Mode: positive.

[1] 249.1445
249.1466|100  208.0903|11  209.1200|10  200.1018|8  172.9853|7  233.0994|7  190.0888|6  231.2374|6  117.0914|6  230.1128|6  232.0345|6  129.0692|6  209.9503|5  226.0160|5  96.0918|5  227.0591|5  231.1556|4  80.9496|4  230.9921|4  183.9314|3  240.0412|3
Ion formula probably C13H22NaO3+. This ion alone may not settle the call. RT 3.4 min.

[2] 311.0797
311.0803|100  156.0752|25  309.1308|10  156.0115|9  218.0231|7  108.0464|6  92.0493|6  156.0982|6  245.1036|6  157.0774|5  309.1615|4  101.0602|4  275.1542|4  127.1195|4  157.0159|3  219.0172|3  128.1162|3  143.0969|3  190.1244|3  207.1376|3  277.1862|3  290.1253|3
[M+H]+ of C12H14N4O4S; best candidate, uncertain: Sulfadimethoxine, COc1cc(NS(=O)(=O)c2ccc(N)cc2)nc(OC)n1. Class: Benzene and substituted derivatives. RT 3.4 min.
Chance of each structure for C12H14N4O4S [M+H]+: Sulfadimethoxine, COc1cc(NS(=O)(=O)c2ccc(N)cc2)nc(OC)n1 (0.57) | sulphamoprine, COc1cc(OC)nc(NS(=O)(=O)c2ccc(N)cc2)n1 (0.13) | Sulfadoxine, COc1ncnc(NS(=O)(=O)c2ccc(N)cc2)c1OC (0.06) | COc1cc(NS(=O)(=O)c2ccc(N)cc2)nc(CO)n1 (in silico) (0.03) | none of these (0.21)
Peaks: 92.0493 = C6H6N+ | 101.0602 = C5H9O2+ | 156.0115 = C6H6NO2S+ | 156.0752 = C6H10N3O2+ | 218.0231 = C6H8N3O4S+ loss of C6H7N | 245.1036 = C12H13N4O2+ loss of H2O2S | 311.0803 = precursor

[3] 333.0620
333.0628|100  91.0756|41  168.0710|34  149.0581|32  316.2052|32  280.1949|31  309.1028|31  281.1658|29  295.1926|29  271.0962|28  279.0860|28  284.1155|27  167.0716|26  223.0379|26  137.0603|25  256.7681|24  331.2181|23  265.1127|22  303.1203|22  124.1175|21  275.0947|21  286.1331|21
Ion formula C12H14N4NaO4S+; adduct and structure open. This ion alone may not settle the call. Much of the strong signal is not assigned to this ion. RT 3.4 min.

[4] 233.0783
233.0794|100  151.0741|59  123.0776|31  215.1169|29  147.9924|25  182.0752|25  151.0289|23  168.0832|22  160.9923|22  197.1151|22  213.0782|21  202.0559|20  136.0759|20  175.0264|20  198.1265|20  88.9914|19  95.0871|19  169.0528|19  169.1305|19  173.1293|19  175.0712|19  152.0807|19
Ion formula probably C11H14NaO4+. This ion alone may not settle the call. Much of the strong signal is not assigned to this ion. RT 3.5 min.

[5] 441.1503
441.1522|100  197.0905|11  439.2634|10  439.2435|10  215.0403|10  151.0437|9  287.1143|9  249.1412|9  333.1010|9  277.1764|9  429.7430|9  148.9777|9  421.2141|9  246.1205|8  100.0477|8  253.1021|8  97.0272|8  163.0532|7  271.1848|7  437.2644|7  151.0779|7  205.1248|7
Ion formula probably C22H26NaO8+. This ion alone may not settle the call. RT 3.6 min.

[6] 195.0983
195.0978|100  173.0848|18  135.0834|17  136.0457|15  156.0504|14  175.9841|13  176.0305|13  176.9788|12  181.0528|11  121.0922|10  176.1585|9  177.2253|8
Ion formula probably C9H16NaO3+. A better scan would help confirm this. RT 3.7 min.

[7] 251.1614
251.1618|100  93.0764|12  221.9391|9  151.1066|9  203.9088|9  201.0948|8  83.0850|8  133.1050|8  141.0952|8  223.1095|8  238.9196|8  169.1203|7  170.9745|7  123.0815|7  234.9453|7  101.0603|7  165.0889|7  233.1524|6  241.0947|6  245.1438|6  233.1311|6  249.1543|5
Ion formula probably C15H23O3+. A better scan would help confirm this. RT 3.9 min.

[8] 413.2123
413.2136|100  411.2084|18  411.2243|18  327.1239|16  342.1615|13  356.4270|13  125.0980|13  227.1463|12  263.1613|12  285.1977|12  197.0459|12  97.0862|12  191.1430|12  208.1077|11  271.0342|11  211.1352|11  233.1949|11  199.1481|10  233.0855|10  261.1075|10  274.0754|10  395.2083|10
Ion formula probably C19H34NaO8+. This ion alone may not settle the call. RT 3.9 min.

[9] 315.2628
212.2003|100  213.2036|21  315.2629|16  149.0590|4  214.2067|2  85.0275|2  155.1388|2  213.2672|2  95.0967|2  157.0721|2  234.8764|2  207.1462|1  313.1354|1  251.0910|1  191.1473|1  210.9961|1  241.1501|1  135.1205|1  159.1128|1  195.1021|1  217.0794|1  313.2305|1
Ion formula C17H35N2O3+; adduct and structure open. A better scan would help confirm this. RT 4.0 min.
Chance of each structure for C17H34N2O3 [M+H]+: 2-[3-(decanoylamino)propyl-dimethylazaniumyl]acetate, CCCCCCCCCC(=O)NCCC[N+](C)(C)CC(=O)[O-] (0.48) | none of these (0.52)
Peaks: 212.2003 = C13H26NO+ | 315.2629 = precursor

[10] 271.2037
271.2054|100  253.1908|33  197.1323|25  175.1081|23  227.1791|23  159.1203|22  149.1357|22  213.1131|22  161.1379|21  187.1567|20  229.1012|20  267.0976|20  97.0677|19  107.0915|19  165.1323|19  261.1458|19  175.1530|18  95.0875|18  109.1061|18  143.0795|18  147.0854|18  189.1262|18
Ion formula probably C19H27O+. A better scan would help confirm this. Much of the strong signal is not assigned to this ion. RT 4.0 min.

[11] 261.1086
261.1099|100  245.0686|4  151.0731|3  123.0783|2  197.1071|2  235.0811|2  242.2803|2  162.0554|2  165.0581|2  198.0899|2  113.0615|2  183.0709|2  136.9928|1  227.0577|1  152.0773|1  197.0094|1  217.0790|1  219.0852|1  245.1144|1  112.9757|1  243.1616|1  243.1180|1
Ion formula probably C13H18NaO4+. This ion alone may not settle the call. RT 4.1 min.

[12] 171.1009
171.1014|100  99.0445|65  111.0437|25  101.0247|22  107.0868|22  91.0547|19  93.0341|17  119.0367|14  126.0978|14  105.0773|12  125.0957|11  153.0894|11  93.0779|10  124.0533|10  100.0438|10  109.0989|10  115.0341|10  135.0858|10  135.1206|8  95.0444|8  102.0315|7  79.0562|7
C9H15O3+; most likely C9H14O3 as [M+H]+. No structure assigned. RT 4.1 min.
Chance of each structure for C9H14O3 [M+H]+: 5-methyl-3-(2-oxobutyl)-dihydrofuran-2-one, CCC(=O)CC1CC(C)OC1=O (0.14) | 6-hydroxy-2,6-dimethylhepta-2,4-dienoic acid, CC(=CC=CC(C)(C)O)C(=O)O (0.04) | none of these (0.82)
Peaks: 79.0562 = C6H7+ loss of C3H8O3 | 91.0547 = C7H7+ loss of C2H8O3 | 93.0341 = C6H5O+ loss of C3H10O2 | 99.0445 = C5H7O2+ loss of C4H8O | 101.0247 = C4H5O3+ loss of C5H10 | 107.0868 = C8H11+ loss of CH2O2 + H2O | 111.0437 = C6H7O2+ loss of C3H8O | 125.0957 = C8H13O+ loss of CH2O2 | 153.0894 = C9H13O2+ loss of H2O | 171.1014 = precursor

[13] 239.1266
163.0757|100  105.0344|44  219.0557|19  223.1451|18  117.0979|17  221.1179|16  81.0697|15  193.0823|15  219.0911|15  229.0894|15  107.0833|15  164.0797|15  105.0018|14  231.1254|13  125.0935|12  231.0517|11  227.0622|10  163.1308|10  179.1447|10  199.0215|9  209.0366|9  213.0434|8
C13H19O4+; most likely C13H18O4 as [M+H]+. No structure assigned. RT 4.1 min.

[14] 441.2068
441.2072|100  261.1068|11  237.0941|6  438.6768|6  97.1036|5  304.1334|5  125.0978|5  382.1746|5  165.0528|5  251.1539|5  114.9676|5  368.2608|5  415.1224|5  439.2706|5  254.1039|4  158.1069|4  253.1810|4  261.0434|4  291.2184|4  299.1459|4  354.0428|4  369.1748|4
Ion formula probably C20H34NaO9+. This ion alone may not settle the call. RT 4.1 min.

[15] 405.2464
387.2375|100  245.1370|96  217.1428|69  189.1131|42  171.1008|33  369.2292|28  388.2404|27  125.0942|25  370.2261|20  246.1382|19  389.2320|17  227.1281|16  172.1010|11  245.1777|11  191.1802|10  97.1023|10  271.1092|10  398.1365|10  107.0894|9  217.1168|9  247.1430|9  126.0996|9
Ion formula probably C20H37O8+. RT 4.1 min.
Peaks: 97.1023 = C7H13+ | 125.0942 = C8H13O+ | 171.1008 = C9H15O3+ | 189.1131 = C9H17O4+ | 191.1802 = C14H23+ | 217.1428 = C11H21O4+ | 227.1281 = C12H19O4+ | 245.1370 = C12H21O5+ | 245.1777 = C13H25O4+ | 369.2292 = C20H33O6+ loss of 2 H2O | 387.2375 = C20H35O7+ loss of H2O

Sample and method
Organism or sample type: Homo sapiens
Instrument: maXis
Clinical group: healthy
Method: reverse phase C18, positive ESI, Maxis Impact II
Material: skin swab, armpit
Time: Week 6
Data set: Lululemon clothes study
